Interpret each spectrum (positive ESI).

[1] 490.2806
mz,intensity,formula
81.070,15,C6H9+
95.086,19,C7H11+
107.086,12,C8H11+
109.101,14,C8H13+
119.086,11,C9H11+
121.101,16,C9H13+
133.101,10,C10H13+
135.117,15,C10H15+
147.117,11,C11H15+
149.133,11,C11H17+
159.117,9,C12H15+
161.133,13,C12H17+
173.135,9,C10H21S+
175.148,16,C13H19+
187.148,8,C14H19+
189.164,10,C14H21+
195.141,8,
201.164,10,C15H21+
215.180,9,C16H23+
339.268,10,
357.279,100,
358.282,30,
Which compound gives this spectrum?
Ion C24H44NO7S+, likely [M+NH4]+ of C24H40O7S; structure open. Estimated probability 0.82. Retention 267 s.
Ranked candidates for C24H40O7S [M+NH4]+: 0.07 3-Ketopetromyzonol sulfate, CC(CCCOS(=O)(=O)O)C1CCC2C3C(O)CC4CC(=O)CCC4(C)C3CC(O)C12C; 0.03 CC(CCCO)C1CCC2C3C(O)CC4CC(=O)CCC4(C)C3CC(OS(=O)(=O)O)C12C (in silico); 0.90 something else

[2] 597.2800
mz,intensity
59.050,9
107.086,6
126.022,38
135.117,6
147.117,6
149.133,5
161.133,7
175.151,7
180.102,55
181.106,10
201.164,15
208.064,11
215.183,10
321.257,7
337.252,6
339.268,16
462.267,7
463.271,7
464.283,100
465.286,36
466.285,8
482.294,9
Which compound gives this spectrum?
Small ions: 161.133 C12H17+, 147.117 C11H15+, 135.117 C10H15+, 107.086 C8H11+, 59.050 C3H7O+. Retention 274 s.

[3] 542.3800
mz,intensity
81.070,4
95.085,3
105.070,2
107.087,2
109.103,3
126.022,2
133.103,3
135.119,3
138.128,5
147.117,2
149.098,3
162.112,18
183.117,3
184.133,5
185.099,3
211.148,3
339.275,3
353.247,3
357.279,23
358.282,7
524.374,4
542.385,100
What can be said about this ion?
Small ions: 147.117 C11H15+, 138.128 C9H16N+, 107.087 C8H11+, 105.070 C8H9+, 95.085 C7H11+, 81.070 C6H9+. Retention 274 s.

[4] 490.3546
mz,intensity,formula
81.071,49,C6H9+
95.086,70,C7H11+
107.086,57,C8H11+
109.101,67,C8H13+
119.086,62,C9H11+
121.101,73,C9H13+
126.022,69,
133.101,42,C10H13+
135.117,56,C10H15+
145.101,44,C11H13+
147.119,52,
149.096,85,C10H13O+
159.117,41,C12H15+
161.132,45,C12H17+
173.133,43,C13H17+
185.135,42,
187.148,44,C14H19+
217.159,42,C15H21O+
243.174,47,C17H23O+
409.310,55,C28H41O2+ (CH7NO3 lost)
427.320,64,C28H43O3+ (CH5NO2 lost)
473.337,100,
Which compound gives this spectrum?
The ion is C29H48NO5+. A better scan would help confirm this. Estimated probability 0.93. Retention 282 s.

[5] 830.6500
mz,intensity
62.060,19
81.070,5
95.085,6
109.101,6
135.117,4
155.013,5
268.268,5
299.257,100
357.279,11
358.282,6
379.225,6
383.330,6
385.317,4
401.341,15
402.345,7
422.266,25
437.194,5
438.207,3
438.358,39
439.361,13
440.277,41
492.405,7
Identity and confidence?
Small ions: 109.101 C8H13+, 95.085 C7H11+, 62.060 C2H8NO+. Retention 302 s.

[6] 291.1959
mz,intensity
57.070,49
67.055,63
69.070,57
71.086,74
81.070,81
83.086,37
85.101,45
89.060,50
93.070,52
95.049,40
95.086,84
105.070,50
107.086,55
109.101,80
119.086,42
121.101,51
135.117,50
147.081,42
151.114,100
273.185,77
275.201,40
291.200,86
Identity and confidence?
Losses from the precursor: H2O to 273.185. Small ions: 135.117 C10H15+, 121.101 C9H13+, 119.086 C9H11+, 109.101 C8H13+, 107.086 C8H11+, 105.070 C8H9+, 95.086 C7H11+, 93.070 C7H9+, 89.060 C4H9O2+, 85.101 C6H13+, 83.086 C6H11+, 81.070 C6H9+, 71.086 C5H11+, 69.070 C5H9+, 67.055 C5H7+, 57.070 C4H9+. Possible markers: 89.060 (polyethylene glycol unit). Retention 308 s.

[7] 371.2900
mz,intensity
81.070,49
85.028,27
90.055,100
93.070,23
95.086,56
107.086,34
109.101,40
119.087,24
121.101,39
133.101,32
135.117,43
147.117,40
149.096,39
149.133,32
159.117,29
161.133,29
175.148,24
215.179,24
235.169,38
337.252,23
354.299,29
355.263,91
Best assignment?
Small ions: 161.133 C12H17+, 159.117 C12H15+, 149.133 C11H17+, 147.117 C11H15+, 135.117 C10H15+, 133.101 C10H13+, 121.101 C9H13+, 109.101 C8H13+, 107.086 C8H11+, 95.086 C7H11+, 93.070 C7H9+, 90.055 C3H8NO2+, 85.028 C4H5O2+, 81.070 C6H9+. Retention 312 s.

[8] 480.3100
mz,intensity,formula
60.081,6,C3H10N+
62.060,5,C2H8NO+
69.070,5,C5H9+
81.070,7,C6H9+
86.096,29,C5H12N+
95.085,7,C7H11+
104.107,100,C5H14NO+
109.101,6,C8H13+
121.101,5,C9H13+
125.000,16,C2H6O4P+
126.022,13,
135.117,5,C10H15+
149.096,12,C10H13O+
165.091,18,C10H13O2+
181.026,10,C5H10O5P+
184.074,28,C5H15NO4P+
201.164,5,C15H21+
208.064,4,
240.099,7,C8H19NO5P+
339.293,16,
340.292,5,
464.283,17,
Which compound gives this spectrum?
Tentative composition C23H47NO7P+. Class: Glycerophospholipids. Estimated probability 0.80. Retention 316 s.

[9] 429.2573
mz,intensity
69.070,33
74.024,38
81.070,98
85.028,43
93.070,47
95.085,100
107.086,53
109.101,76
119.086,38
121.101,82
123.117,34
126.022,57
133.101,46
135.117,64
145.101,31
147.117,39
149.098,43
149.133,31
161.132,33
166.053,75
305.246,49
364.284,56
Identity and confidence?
Small ions: 161.132 C12H17+, 149.133 C11H17+, 147.117 C11H15+, 145.101 C11H13+, 135.117 C10H15+, 133.101 C10H13+, 123.117 C9H15+, 121.101 C9H13+, 119.086 C9H11+, 109.101 C8H13+, 107.086 C8H11+, 95.085 C7H11+, 93.070 C7H9+, 85.028 C4H5O2+, 81.070 C6H9+, 74.024 C2H4NO2+, 69.070 C5H9+. Candidate ion formulas, none certain: C25H37N2O2S+, score 0.14. Retention 319 s.

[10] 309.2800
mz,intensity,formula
55.055,23,C4H7+
57.070,56,C4H9+
67.055,33,C5H7+
69.070,75,C5H9+
71.086,50,C5H11+
81.070,71,C6H9+
83.086,73,C6H11+
85.101,30,C6H13+
93.070,28,C7H9+
95.086,70,C7H11+
97.101,76,C7H13+
107.086,31,C8H11+
109.101,53,C8H13+
111.117,41,C8H15+ (C12H22O2 lost)
121.101,51,C9H13+ (C11H24O2 lost)
123.117,30,C9H15+ (C11H22O2 lost)
133.101,19,C10H13+ (C10H24O2 lost)
135.117,45,C10H15+ (C10H22O2 lost)
149.133,24,C11H17+ (C9H20O2 lost)
250.253,75,
277.216,28,
292.263,100,
Identity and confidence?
The ion is C20H37O2+. Class: Fatty Acyls. Estimated probability 1.00. Retention 332 s.

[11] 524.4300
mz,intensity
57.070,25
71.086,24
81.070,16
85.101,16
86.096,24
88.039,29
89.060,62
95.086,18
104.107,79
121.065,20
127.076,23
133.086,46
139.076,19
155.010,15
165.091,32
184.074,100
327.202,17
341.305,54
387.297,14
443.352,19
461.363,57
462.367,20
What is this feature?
Small ions: 104.107 C5H14NO+, 95.086 C7H11+, 89.060 C4H9O2+, 88.039 C3H6NO2+, 86.096 C5H12N+, 85.101 C6H13+, 81.070 C6H9+, 71.086 C5H11+, 57.070 C4H9+. Possible markers: 104.107 (choline), 89.060 (polyethylene glycol unit). Retention 335 s.

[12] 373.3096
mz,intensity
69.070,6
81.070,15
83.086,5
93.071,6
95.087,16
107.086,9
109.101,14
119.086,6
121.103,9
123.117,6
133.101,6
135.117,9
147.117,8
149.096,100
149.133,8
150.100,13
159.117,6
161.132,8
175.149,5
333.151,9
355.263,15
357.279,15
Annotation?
Candidate ion formulas, none certain: C25H41O2+, score 0.54. Assuming C25H41O2+: fragment formulas: 357.279 C24H37O2+, 175.149 C13H19+, 161.132 C12H17+, 159.117 C12H15+, 149.133 C11H17+, 149.096 C10H13O+, 147.117 C11H15+, 135.117 C10H15+, 133.101 C10H13+, 123.117 C9H15+, 119.086 C9H11+, 109.101 C8H13+, 107.086 C8H11+, 95.087 C7H11+, 93.071 C7H9+, 83.086 C6H11+, 81.070 C6H9+, 69.070 C5H9+. Retention 339 s.

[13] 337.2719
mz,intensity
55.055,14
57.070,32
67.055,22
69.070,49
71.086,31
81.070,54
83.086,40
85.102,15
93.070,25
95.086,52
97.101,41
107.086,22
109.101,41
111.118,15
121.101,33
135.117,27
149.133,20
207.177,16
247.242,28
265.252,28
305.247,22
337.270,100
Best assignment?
Losses from the precursor: CH4O to 305.247. Small ions: 149.133 C11H17+, 135.117 C10H15+, 121.101 C9H13+, 111.118 C8H15+, 109.101 C8H13+, 107.086 C8H11+, 97.101 C7H13+, 95.086 C7H11+, 93.070 C7H9+, 85.102 C6H13+, 83.086 C6H11+, 81.070 C6H9+, 71.086 C5H11+, 69.070 C5H9+, 67.055 C5H7+, 57.070 C4H9+, 55.055 C4H7+. Retention 346 s.

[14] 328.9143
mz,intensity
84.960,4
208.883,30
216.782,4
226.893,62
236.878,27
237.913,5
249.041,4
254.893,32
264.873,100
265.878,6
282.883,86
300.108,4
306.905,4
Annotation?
Reads as inorganic or metal-containing ion. Estimated probability 0.80. Retention 496 s.

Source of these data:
Source: Mus musculus
MS platform: Q Exactive
Run details: genotype: Ldlr knockout; time: age 10.5 weeks; material: feces; treatment: air (control); medium: high-fat diet; health: healthy; method: RPLC positive mode Q Exactive
Data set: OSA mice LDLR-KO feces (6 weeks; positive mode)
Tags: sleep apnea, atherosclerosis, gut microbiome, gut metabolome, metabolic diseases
